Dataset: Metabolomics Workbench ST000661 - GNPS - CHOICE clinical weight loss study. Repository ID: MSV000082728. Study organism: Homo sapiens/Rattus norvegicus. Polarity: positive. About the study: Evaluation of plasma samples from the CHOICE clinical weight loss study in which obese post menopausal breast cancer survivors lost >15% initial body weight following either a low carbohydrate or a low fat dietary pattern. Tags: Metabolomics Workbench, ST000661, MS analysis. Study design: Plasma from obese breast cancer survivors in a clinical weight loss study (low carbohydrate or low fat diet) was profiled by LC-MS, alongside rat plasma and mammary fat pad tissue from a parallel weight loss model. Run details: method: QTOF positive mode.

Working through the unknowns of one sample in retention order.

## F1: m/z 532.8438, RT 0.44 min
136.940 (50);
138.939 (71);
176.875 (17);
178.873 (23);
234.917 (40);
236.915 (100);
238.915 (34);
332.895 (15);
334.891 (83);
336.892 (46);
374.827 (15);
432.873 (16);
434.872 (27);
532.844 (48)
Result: Reads as inorganic or metal-containing ion. Confidence 0.80.

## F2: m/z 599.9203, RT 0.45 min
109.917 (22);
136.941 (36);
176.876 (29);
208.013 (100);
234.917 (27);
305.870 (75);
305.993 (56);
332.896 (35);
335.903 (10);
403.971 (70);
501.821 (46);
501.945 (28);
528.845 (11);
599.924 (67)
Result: Reads as inorganic or metal-containing ion. Confidence 0.65.

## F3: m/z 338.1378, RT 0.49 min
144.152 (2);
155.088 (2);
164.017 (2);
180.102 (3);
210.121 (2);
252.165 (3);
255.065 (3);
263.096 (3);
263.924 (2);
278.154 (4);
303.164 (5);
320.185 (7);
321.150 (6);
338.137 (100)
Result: No confident formula. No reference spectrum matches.

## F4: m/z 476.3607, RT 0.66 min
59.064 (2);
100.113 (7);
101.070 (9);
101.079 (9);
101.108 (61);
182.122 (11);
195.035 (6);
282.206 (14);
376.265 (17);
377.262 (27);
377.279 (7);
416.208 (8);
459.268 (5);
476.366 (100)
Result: By mass alone: 101.108 C5H13N2+, 101.070 C4H9N2O+, 100.113 C6H14N+. No confident formula. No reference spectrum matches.

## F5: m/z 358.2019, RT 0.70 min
135.081 (9) <C9H11O+>;
161.096 (10) <C11H13O+>;
191.107 (52) <C12H15O2+ (piece *C(C)(C)c1ccc(OCC2CO2)cc1)>;
255.159 (1);
256.963 (13);
274.971 (1);
281.152 (2);
305.246 (1);
317.205 (1);
317.248 (4);
323.259 (3);
341.092 (6);
341.231 (1);
358.203 (100) <C21H28NO4+ precursor>
Result: Likely Bisphenol A diglycidyl ether, CC(C)(c1ccc(OCC2CO2)cc1)c1ccc(OCC2CO2)cc1 (C21H24O4, [M+NH4]+). Confidence 0.85.
Ranked candidates for C21H24O4 [M+NH4]+: Bisphenol A diglycidyl ether, CC(C)(c1ccc(OCC2CO2)cc1)c1ccc(OCC2CO2)cc1: 0.85 | other: 0.15

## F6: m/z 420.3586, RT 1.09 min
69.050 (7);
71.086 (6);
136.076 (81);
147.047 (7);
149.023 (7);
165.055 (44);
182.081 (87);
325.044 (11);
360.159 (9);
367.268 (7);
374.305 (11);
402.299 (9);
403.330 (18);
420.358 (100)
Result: By mass alone: 136.076 C8H10NO+, 71.086 C5H11+. Possible markers: 136.076 (tyrosine immonium). No confident formula. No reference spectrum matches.

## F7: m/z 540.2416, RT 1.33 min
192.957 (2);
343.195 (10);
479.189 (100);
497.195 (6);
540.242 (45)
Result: Formula candidates: C30H38NO6S+ 0.17. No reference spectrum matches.

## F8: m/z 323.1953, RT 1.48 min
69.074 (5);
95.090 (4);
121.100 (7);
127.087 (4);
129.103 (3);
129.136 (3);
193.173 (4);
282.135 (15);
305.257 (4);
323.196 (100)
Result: By mass alone: 129.103 C6H13N2O+, 127.087 C6H11N2O+. No confident formula. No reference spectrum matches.
